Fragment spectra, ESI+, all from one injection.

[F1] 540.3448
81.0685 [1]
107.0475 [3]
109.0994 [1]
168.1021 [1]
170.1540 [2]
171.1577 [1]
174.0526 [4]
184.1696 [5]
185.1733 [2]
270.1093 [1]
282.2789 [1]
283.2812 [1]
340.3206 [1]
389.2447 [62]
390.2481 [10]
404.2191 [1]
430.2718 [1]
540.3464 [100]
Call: Ranked ion formulas (unconfirmed): C29H51NO6P+ 0.74. Top candidate: [M+H]+ of C29H50NO6P. Assuming C29H51NO6P+: fragment formulas: 389.2447 C20H38O5P+, 184.1696 C11H22NO+, 174.0526 C3H13NO5P+. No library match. Retention time: 8.6 min.

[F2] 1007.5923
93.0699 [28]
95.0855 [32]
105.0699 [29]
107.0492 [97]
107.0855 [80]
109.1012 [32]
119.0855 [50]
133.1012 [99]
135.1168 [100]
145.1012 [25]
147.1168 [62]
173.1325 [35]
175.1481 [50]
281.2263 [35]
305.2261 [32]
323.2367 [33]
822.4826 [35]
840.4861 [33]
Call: Small ions: 173.1325 C13H17+, 145.1012 C11H13+, 119.0855 C9H11+, 109.1012 C8H13+, 107.0855 C8H11+, 107.0492 C7H7O+, 105.0699 C8H9+, 95.0855 C7H11+, 93.0699 C7H9+. No confident formula. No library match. Retention time: 8.5 min.

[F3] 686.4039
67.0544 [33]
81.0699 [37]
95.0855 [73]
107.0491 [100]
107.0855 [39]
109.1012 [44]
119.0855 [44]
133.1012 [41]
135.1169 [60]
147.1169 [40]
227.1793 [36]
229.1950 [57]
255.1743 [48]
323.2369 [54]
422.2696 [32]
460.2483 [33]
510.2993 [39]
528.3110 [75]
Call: Small ions: 119.0855 C9H11+, 109.1012 C8H13+, 107.0855 C8H11+, 107.0491 C7H7O+, 95.0855 C7H11+, 81.0699 C6H9+, 67.0544 C5H7+. Ranked ion formulas (unconfirmed): C42H56NO7+ 0.09. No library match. Retention time: 8.6 min.

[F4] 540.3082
95.0839 [1]
107.0473 [6] "C5H8NaO+"
119.0836 [1]
123.1148 [1]
133.0629 [1]
147.1148 [1]
168.1021 [2]
170.1543 [2]
174.0526 [5] "C8H9NNaO2+"
184.1696 [7] "C11H22NO+"
185.1731 [3]
233.0414 [1]
282.2796 [1]
340.3190 [2]
389.2449 [100] "C25H34NaO2+"
390.2482 [11]
404.2208 [2]
430.2716 [2]
Call: Tentative composition C33H43NNaO4+. This ion alone may not settle the call. (p = 0.71). Retention time: 8.5 min.

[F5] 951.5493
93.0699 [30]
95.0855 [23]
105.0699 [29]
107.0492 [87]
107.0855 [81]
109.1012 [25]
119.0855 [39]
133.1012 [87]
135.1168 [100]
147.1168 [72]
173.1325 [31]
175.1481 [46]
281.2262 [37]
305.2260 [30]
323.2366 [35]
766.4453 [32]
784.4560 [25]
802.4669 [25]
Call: Small ions: 173.1325 C13H17+, 119.0855 C9H11+, 109.1012 C8H13+, 107.0855 C8H11+, 107.0492 C7H7O+, 105.0699 C8H9+, 95.0855 C7H11+, 93.0699 C7H9+. No confident formula. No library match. Retention time: 8.4 min.

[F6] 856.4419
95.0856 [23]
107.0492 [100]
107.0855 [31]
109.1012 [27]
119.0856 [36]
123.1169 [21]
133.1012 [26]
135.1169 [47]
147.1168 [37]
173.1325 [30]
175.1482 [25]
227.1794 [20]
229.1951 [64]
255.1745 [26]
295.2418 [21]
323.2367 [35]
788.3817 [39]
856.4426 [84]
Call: Mass differences fit C5H8 to 788.3817. Small ions: 173.1325 C13H17+, 123.1169 C9H15+, 119.0856 C9H11+, 109.1012 C8H13+, 107.0855 C8H11+, 107.0492 C7H7O+, 95.0856 C7H11+. No confident formula. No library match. Retention time: 8.5 min.

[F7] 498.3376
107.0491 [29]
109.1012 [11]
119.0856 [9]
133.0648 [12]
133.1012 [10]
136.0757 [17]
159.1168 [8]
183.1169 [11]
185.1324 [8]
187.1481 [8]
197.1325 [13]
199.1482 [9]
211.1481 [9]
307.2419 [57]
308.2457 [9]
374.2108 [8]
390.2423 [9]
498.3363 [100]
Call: Small ions: 159.1168 C12H15+, 136.0757 C8H10NO+, 119.0856 C9H11+, 109.1012 C8H13+, 107.0491 C7H7O+. Possible markers: 136.0757 (tyrosine immonium). Ranked ion formulas (unconfirmed): C34H44NO2+ 0.43. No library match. Retention time: 8.4 min.

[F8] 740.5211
55.0546 [4]
67.0544 [13] "C5H7+"
69.0700 [7] "C5H9+"
79.0543 [3]
81.0699 [18] "C6H9+"
83.0855 [6] "C6H11+"
93.0699 [5] "C7H9+"
95.0855 [15] "C7H11+"
107.0856 [4] "C8H11+"
109.1012 [7] "C8H13+"
121.1012 [4]
123.1169 [5] "C9H15+"
306.2790 [100] "C20H36NO+"
307.2824 [14]
337.2736 [33] "C21H37O3+"
338.2772 [5]
599.5032 [25] "C39H67O4+"
600.5067 [7]
Call: C41H75NO8P+; most likely C41H74NO8P as [M+H]+. No structure assigned. Likely class: Glycerophospholipids. (p = 0.99). Retention time: 8.4 min.
Chance of each structure for C41H74NO8P [M+H]+: 0.30 LNAPE 18:2/N-18:2, CCCCCC=CCC=CCCCCCCCC(=O)NCCOP(=O)(O)OCC(O)COC(=O)CCCCCCCC=CCC=CCCCCC; 0.70 other

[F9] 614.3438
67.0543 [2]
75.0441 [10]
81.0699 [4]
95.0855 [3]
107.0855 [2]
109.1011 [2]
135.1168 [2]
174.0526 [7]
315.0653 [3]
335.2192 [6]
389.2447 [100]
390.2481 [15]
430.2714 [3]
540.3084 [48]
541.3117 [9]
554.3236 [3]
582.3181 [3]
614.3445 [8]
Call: Small ions: 75.0441 C3H7O2+. Ranked ion formulas (unconfirmed): C33H48N3O8+ 0.43. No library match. Retention time: 8.5 min.

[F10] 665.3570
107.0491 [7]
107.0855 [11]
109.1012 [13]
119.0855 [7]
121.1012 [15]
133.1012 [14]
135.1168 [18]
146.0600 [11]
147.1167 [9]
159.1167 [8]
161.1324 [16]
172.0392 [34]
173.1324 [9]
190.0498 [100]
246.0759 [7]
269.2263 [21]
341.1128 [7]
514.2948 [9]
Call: Small ions: 173.1324 C13H17+, 161.1324 C12H17+, 159.1167 C12H15+, 119.0855 C9H11+, 109.1012 C8H13+, 107.0855 C8H11+, 107.0491 C7H7O+. No confident formula. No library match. Retention time: 8.5 min.

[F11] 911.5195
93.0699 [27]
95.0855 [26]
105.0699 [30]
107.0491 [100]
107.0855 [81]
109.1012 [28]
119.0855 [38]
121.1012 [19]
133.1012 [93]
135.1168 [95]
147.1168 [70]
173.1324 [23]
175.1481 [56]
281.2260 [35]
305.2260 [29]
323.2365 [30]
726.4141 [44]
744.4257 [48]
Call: Small ions: 173.1324 C13H17+, 119.0855 C9H11+, 109.1012 C8H13+, 107.0855 C8H11+, 107.0491 C7H7O+, 105.0699 C8H9+, 95.0855 C7H11+, 93.0699 C7H9+. No confident formula. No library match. Retention time: 8.6 min.

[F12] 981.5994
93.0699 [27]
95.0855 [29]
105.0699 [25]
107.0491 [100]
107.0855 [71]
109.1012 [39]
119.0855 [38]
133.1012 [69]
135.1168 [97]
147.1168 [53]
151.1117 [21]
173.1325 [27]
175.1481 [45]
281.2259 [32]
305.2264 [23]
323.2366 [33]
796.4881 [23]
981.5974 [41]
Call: Small ions: 173.1325 C13H17+, 151.1117 C10H15O+, 119.0855 C9H11+, 109.1012 C8H13+, 107.0855 C8H11+, 107.0491 C7H7O+, 105.0699 C8H9+, 95.0855 C7H11+, 93.0699 C7H9+. No confident formula. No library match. Retention time: 8.4 min.

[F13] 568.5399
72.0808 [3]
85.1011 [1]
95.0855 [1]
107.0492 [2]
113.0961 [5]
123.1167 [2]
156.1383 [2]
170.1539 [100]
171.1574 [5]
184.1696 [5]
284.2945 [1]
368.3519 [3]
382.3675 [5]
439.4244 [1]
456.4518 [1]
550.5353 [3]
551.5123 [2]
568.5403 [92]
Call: Ranked ion formulas (unconfirmed): C34H70N3O3+ 0.60. Top candidate: [M+H]+ of C34H69N3O3. Assuming C34H70N3O3+: main product ions: 382.3675 C24H48NO2+, 184.1696 C11H22NO+, 170.1539 C10H20NO+, 113.0961 C7H13O+. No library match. Retention time: 8.6 min.

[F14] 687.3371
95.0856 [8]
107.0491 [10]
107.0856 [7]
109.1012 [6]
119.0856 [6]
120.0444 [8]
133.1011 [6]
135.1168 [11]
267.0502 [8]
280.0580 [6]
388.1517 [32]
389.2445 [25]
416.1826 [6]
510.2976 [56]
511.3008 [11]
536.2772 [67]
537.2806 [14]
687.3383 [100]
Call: Small ions: 119.0856 C9H11+, 109.1012 C8H13+, 107.0856 C8H11+, 107.0491 C7H7O+, 95.0856 C7H11+. No confident formula. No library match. Retention time: 8.5 min.

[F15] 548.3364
95.0855 [20] "C7H11+"
107.0491 [100] "C7H7O+"
107.0855 [18] "C8H11+"
109.1012 [23] "C8H13+"
119.0855 [17] "C9H11+"
121.1011 [14]
133.0648 [15] "C9H9O+"
133.1012 [14]
135.0804 [20] "C9H11O+"
137.1325 [21] "C10H17+"
147.1168 [15]
168.1019 [24] "C9H14NO2+"
187.1480 [16] "C14H19+"
285.2574 [15] "C21H33+"
295.2415 [14] "C22H31+"
313.2523 [34] "C22H33O+"
530.3227 [23]
548.3358 [14] "C34H46NO5+ (precursor)"
Call: Tentative composition C34H46NO5+. This ion alone may not settle the call. (p = 0.62). Retention time: 8.6 min.

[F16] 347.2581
57.0702 [18] "C4H9+"
69.0700 [78] "C5H9+"
81.0699 [13] "C6H9+"
83.0855 [28] "C6H11+"
93.0699 [20] "C7H9+"
95.0855 [23] "C7H11+"
107.0855 [25] "C8H11+"
109.1012 [19] "C8H13+"
121.1012 [21]
125.1326 [17] "C9H17+"
145.1012 [13] "C11H13+"
147.1169 [17]
149.1325 [77] "C11H17+"
191.1068 [32] "C12H15O2+"
219.2108 [18] "C16H27+"
245.1536 [18] "C16H21O2+"
315.2317 [100] "C21H31O2+ loss of CH4O"
316.2352 [13]
Call: C22H35O3+; most likely C22H34O3 as [M+H]+. No structure assigned. (p = 0.82). Retention time: 8.5 min.
Chance of each structure for C22H34O3 [M+H]+: 0.43 Volemolide, COC12CCC3(C)C(CCC3C(C)C=CC(C)C(C)C)C1=CC(=O)O2; 0.06 COC(=O)C1=CC(=O)CCC2(C)C1CCC2C(C)C=CC(C)C(C)C; 0.04 Demethylincisterol A5, CC(=CC(C)C1CCC2C3=CC(=O)OC3(O)CCC21C)C(C)C(C)C; 0.47 other

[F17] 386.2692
95.0855 [11] "C7H11+"
107.0492 [12] "C7H7O+"
119.0856 [8] "C9H11+"
121.1011 [7]
170.1176 [47] "C9H16NO2+"
173.1325 [33] "C13H17+"
175.1482 [13] "C13H19+"
182.1176 [7] "C10H16NO2+"
189.1638 [7] "C14H21+"
191.1795 [16] "C14H23+"
196.0969 [9] "C10H14NO3+"
196.1334 [26] "C11H18NO2+"
199.1482 [9] "C15H19+"
214.1074 [100]
215.1107 [7]
368.2583 [64] "C24H34NO2+ loss of H2O"
369.2614 [9]
386.2685 [100] "C24H36NO3+ (precursor)"
Call: C24H36NO3+; most likely C24H35NO3 as [M+H]+. No structure assigned. (p = 0.91). Retention time: 8.4 min.

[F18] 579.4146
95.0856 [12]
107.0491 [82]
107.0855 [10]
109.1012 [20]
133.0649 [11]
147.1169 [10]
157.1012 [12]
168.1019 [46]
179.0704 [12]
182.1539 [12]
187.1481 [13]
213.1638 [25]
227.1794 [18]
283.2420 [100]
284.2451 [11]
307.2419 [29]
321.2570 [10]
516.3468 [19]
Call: Small ions: 157.1012 C12H13+, 109.1012 C8H13+, 107.0855 C8H11+, 107.0491 C7H7O+, 95.0856 C7H11+. Ranked ion formulas (unconfirmed): C36H55N2O4+ 0.14. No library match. Retention time: 8.5 min.

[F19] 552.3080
57.0702 [4] "C4H9+"
69.0701 [2] "C5H9+"
71.0856 [3] "C5H11+"
81.0699 [3] "C6H9+"
83.0855 [3] "C6H11+"
95.0856 [4] "C7H11+"
107.0491 [11] "C7H7O+"
107.0855 [2] "C8H11+"
108.0525 [2]
109.1012 [3] "C8H13+"
121.1012 [2]
123.1169 [2] "C9H15+"
133.1010 [2]
135.1167 [2]
168.1021 [4] "C9H14NO2+"
479.2791 [2] "C31H38NNaO2+•"
534.2947 [2]
552.3082 [100] "C34H43NNaO4+ (precursor)"
Call: Tentative composition C34H43NNaO4+. This ion alone may not settle the call. (p = 0.88). Retention time: 8.6 min.

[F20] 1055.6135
81.0699 [43] "C6H9+"
95.0855 [73] "C7H11+"
107.0491 [79] "C7H7O+"
107.0855 [37] "C8H11+"
109.1011 [76] "C8H13+"
119.0855 [45] "C9H11+"
123.1167 [29] "C9H15+"
133.1012 [29]
147.1167 [57]
171.1167 [30] "C13H15+"
173.1324 [40] "C13H17+"
227.1791 [31] "C17H23+"
241.1588 [39] "C17H21O+"
253.1586 [97] "C18H21O+"
255.1742 [94] "C18H23O+"
312.1227 [74] "C18H18NO4+"
323.2366 [52] "C23H31O+"
1055.6141 [100] "C68H83N2O8+ (precursor)"
Call: C68H83N2O8+; most likely C34H41NO4 as [2M+H]+. No structure assigned. This ion alone may not settle the call. (p = 0.79). Retention time: 8.5 min.

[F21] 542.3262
95.0492 [46] "C6H7O+"
95.0855 [32] "C7H11+"
107.0492 [100] "C7H7O+"
107.0856 [41] "C8H11+"
109.1012 [31] "C8H13+"
119.0856 [53] "C9H11+"
133.1013 [50]
135.1169 [86]
147.1168 [48]
159.1168 [27] "C12H15+"
171.1168 [45] "C13H15+"
173.1325 [34] "C13H17+"
185.1326 [31] "C14H17+"
272.1282 [53] "C16H18NO3+"
295.2419 [58] "C22H31+"
305.2263 [32] "C23H29+"
323.2368 [78] "C23H31O+"
542.3280 [61] "C35H44NO4+ (precursor)"
Call: Tentative composition C35H44NO4+. (p = 0.81). Retention time: 8.5 min.

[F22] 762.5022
67.0544 [3]
81.0699 [4] "C6H9+"
86.0964 [10] "C5H12N+"
95.0855 [5] "C7H11+"
107.0492 [4]
120.9661 [33]
124.9998 [5]
164.0083 [6] "C2H8NNaO4P+"
184.0733 [100]
185.0769 [19]
186.0777 [8]
306.2789 [7] "C20H36NO+"
323.2367 [8] "C23H31O+"
328.2610 [5] "C20H35NNaO+"
337.2736 [12] "C21H37O3+"
359.2557 [3]
426.2379 [19] "C20H38NNaO5P+"
457.2325 [19] "C21H39NaO7P+"
Call: Tentative composition C41H74NNaO8P+. This scan alone may not settle the call. (p = 0.79). Retention time: 8.5 min.

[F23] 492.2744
107.0491 [6] "C7H7O+"
119.0491 [3]
133.0647 [2]
147.0440 [5] "C9H7O2+"
157.1011 [2]
161.0597 [3]
171.0438 [3]
171.1167 [3]
179.0702 [18] "C10H11O3+"
189.0546 [15] "C11H9O3+"
213.1637 [3]
227.1794 [7] "C17H23+"
229.1949 [2]
255.1742 [100] "C18H23O+"
256.1776 [10]
442.2372 [3]
443.2211 [4]
492.2745 [6] "C30H38NO5+ (precursor)"
Call: Tentative composition C30H38NO5+. (p = 0.59). Retention time: 8.5 min.

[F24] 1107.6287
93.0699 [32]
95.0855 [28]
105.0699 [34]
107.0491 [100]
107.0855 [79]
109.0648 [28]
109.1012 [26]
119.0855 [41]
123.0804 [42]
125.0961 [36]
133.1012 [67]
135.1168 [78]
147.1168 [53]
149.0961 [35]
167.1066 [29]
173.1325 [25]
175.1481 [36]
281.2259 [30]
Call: Small ions: 173.1325 C13H17+, 149.0961 C10H13O+, 125.0961 C8H13O+, 123.0804 C8H11O+, 119.0855 C9H11+, 109.1012 C8H13+, 109.0648 C7H9O+, 107.0855 C8H11+, 107.0491 C7H7O+, 105.0699 C8H9+, 95.0855 C7H11+, 93.0699 C7H9+. No confident formula. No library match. Retention time: 8.6 min.

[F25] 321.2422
69.0700 [4] "C5H9+"
71.0856 [4] "C5H11+"
81.0699 [4] "C6H9+"
83.0855 [4] "C6H11+"
95.0855 [7] "C7H11+"
107.0855 [4] "C8H11+"
109.1012 [3] "C8H13+"
121.1012 [5]
123.0804 [13] "C8H11O+"
133.0648 [7] "C9H9O+"
163.1116 [4] "C11H15O+"
179.1431 [57] "C12H19O+"
180.1463 [4]
263.2368 [4] "C18H31O+ loss of C2H2O2"
265.1797 [14] "C16H25O3+ loss of C4H8"
303.1588 [3]
303.2319 [5] "C20H31O2+ loss of H2O"
321.2421 [100] "C20H33O3+ (precursor)"
Call: Tentatively the lipid FA 20:4;O (C20H32O3, [M+H]+). (p = 0.52). Retention time: 8.4 min.

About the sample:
Organism: Alternaria
MS platform: Q Exactive
Material: fungal culture extract
Time: 3 weeks
Method: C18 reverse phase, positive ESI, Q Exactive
Extract: ethyl acetate
Dataset: Chemical and Genetic Fungal Diversity
